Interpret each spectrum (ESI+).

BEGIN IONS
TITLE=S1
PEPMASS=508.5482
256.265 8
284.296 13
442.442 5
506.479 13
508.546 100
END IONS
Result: Ion formula probably C34H70NO+. This scan alone may not settle the call. Estimated probability 0.74. It comes off at 701 s.
Peaks: 256.265 C16H34NO+; 284.296 C18H38NO+; 508.546 C34H70NO+ (precursor)
Ranked candidates for C34H69NO [M+H]+: 0.24 N-octadecylhexadecanamide, CCCCCCCCCCCCCCCCCCNC(=O)CCCCCCCCCCCCCCC; 0.07 N-hexadecyloctadecanamide, CCCCCCCCCCCCCCCCCC(=O)NCCCCCCCCCCCCCCCC; 0.69 other

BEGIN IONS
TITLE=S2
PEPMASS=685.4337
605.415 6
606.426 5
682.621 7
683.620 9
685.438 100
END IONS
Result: Ion formula probably C42H63NaO4P+. This ion alone may not settle the call. It comes off at 705 s.

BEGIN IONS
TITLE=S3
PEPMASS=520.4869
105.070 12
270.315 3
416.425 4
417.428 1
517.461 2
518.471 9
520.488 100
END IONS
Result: Formula candidates: C37H62N+, score 0.61. If right, neutral C37H61N, [M+H]+. Assuming C37H62N+: fragment formulas: 416.425 C29H54N+, 270.315 C18H40N+, 105.070 C8H9+. It comes off at 712 s.

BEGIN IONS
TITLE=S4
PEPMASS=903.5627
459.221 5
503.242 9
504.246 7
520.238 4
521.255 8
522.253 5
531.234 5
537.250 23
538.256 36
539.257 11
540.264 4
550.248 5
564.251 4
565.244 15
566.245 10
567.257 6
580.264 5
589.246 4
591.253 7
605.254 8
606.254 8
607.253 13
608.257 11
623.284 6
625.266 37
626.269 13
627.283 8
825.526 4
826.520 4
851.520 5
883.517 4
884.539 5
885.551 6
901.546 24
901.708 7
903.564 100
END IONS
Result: Ion formula probably C55H75N4O7+. Estimated probability 0.57. It comes off at 730 s.
Peaks: 504.246 C29H34N3O5+; 520.238 C33H32N2O4+•; 531.234 C32H35O7+; 537.250 C32H33N4O4+; 540.264 C36H34N3O2+; 550.248 C34H34N2O5+•; 564.251 C34H34N3O5+; 565.244 C33H33N4O5+; 566.245 C34H34N2O6+•; 567.257 C33H35N4O5+; 580.264 C34H36N4O5+•; 589.246 C35H33N4O5+; 605.254 C38H37O7+; 607.253 C35H35N4O6+; 623.284 C36H39N4O6+; 625.266 C35H37N4O7+; 627.283 C35H39N4O7+; 825.526 C53H69N4O4+ (loss of C2H6O3); 826.520 C53H68N3O5+ (loss of C2H7NO2); 851.520 C55H69N3O5+•; 884.539 C55H72N4O6+•; 885.551 C55H73N4O6+ (loss of H2O); 903.564 C55H75N4O7+ (precursor)
Ranked candidates for C55H74N4O7 [M+H]+: 0.13 C=Cc1c(C)c2cc3nc(c4c5nc(cc6[nH]c(cc1[nH]2)c(C)c6CC)C(C)=C5C1(O)OOC41C(=O)OC)C(CCC(=O)OCC=C(C)CCCC(C)CCCC(C)CCCC(C)C)C3C; 0.09 C=Cc1c(C)c2cc3nc(c4c5nc(cc6[nH]c(cc1[nH]2)c(C)c6CC)C(C)=C5C(=O)OC4(O)C(=O)OC)C(CCC(=O)OCC=C(C)CCCC(C)CCCC(C)CCCC(C)C)C3C; 0.78 other

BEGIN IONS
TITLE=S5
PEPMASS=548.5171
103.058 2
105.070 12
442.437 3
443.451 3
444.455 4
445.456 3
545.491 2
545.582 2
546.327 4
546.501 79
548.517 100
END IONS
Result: By mass alone: 105.070 C8H9+. Formula candidates: C39H66N+, score 0.22; C34H66N3O2+, score 0.08. It comes off at 733 s.

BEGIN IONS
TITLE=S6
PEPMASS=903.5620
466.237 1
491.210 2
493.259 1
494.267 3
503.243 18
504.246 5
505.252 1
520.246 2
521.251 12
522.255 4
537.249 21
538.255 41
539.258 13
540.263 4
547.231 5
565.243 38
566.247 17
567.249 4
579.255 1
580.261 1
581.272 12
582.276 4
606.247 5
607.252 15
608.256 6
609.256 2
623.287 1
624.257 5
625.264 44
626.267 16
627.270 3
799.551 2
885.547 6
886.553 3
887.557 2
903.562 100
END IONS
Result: Ion C55H75N4O7+, likely [M+H]+ of C55H74N4O7; structure open. Estimated probability 0.72. It comes off at 737 s.
Peaks: 537.249 C32H33N4O4+; 565.243 C33H33N4O5+; 581.272 C34H37N4O5+; 606.247 C37H36NO7+; 607.252 C35H35N4O6+; 624.257 C35H36N4O7+•; 625.264 C35H37N4O7+; 885.547 C55H73N4O6+ (loss of H2O); 903.562 C55H75N4O7+ (precursor)
Ranked candidates for C55H74N4O7 [M+H]+: 0.53 C=Cc1c(C)c2cc3nc(c4c5nc(cc6[nH]c(cc1[nH]2)c(C)c6CC)C(C)=C5C(=O)OC4(O)C(=O)OC)C(CCC(=O)OCC=C(C)CCCC(C)CCCC(C)CCCC(C)C)C3C; 0.47 other

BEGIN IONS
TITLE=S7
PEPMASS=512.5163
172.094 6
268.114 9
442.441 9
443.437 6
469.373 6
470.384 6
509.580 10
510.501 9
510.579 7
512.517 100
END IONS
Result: Likely inorganic or metal-containing ion. Estimated probability 0.80. It comes off at 737 s.

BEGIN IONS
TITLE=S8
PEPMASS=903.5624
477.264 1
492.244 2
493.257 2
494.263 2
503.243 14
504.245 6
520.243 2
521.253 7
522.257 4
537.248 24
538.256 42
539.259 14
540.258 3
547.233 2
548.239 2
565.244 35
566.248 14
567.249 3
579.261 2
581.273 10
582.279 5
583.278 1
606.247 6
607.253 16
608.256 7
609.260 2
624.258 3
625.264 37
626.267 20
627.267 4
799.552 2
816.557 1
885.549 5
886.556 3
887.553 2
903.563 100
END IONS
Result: Ion formula probably C55H75N4O7+. This scan alone may not settle the call. Estimated probability 0.73. It comes off at 739 s.
Peaks: 494.263 C28H36N3O5+; 520.243 C29H34N3O6+; 537.248 C32H33N4O4+; 547.233 C33H31N4O4+; 565.244 C33H33N4O5+; 579.261 C34H35N4O5+; 581.273 C34H37N4O5+; 582.279 C40H38O4+•; 606.247 C37H36NO7+; 607.253 C35H35N4O6+; 625.264 C35H37N4O7+; 885.549 C55H73N4O6+ (loss of H2O); 903.563 C55H75N4O7+ (precursor)
Ranked candidates for C55H74N4O7 [M+H]+: 0.14 C=Cc1c(C)c2cc3nc(c4c5nc(cc6[nH]c(cc1[nH]2)c(C)c6CC)C(C)=C5C(=O)OC4(O)C(=O)OC)C(CCC(=O)OCC=C(C)CCCC(C)CCCC(C)CCCC(C)C)C3C; 0.86 other

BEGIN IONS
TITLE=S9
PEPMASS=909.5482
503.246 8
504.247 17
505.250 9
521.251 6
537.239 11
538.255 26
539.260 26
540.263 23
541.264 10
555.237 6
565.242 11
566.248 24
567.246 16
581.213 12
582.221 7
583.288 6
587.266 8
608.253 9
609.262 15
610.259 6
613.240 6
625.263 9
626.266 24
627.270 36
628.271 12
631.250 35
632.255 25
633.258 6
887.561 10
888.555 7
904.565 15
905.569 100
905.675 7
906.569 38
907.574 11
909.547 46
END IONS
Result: Ion formula probably C55H74N4NaO6+. This ion alone may not settle the call. Estimated probability 0.66. It comes off at 746 s.
Peaks: 538.255 C32H37NNaO5+; 566.248 C33H37NNaO6+; 581.213 C34H30N4NaO4+; 582.221 C36H33NNaO5+; 608.253 C37H35N3NaO4+; 609.262 C39H38NaO5+; 610.259 C38H37NNaO5+; 613.240 C35H34N4NaO5+; 625.263 C38H38N2NaO5+; 626.266 C37H37N3NaO5+; 631.250 C35H36N4NaO6+; 909.547 C55H74N4NaO6+ (precursor)

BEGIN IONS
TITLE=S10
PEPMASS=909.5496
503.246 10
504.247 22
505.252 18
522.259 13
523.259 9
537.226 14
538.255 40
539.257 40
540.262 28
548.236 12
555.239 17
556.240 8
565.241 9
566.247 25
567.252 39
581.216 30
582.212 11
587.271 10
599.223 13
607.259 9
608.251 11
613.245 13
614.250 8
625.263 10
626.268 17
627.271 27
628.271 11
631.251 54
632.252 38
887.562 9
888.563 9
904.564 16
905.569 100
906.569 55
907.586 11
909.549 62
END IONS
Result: Ion formula probably C55H74N4NaO6+. This ion alone may not settle the call. Estimated probability 0.73. It comes off at 747 s.
Peaks: 548.236 C31H33N4NaO4+•; 566.247 C31H35N4NaO5+•; 581.216 C34H30N4NaO4+; 582.212 C35H31N2NaO5+•; 599.223 C34H32N4NaO5+; 607.259 C38H36N2NaO4+; 608.251 C37H35N3NaO4+; 613.245 C35H34N4NaO5+; 625.263 C38H38N2NaO5+; 909.549 C55H74N4NaO6+ (precursor)

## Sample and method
Organism: Cyanobacteria
Mass spectrometer: maXis
Study: Cyanobacteria Plate 32 33 34
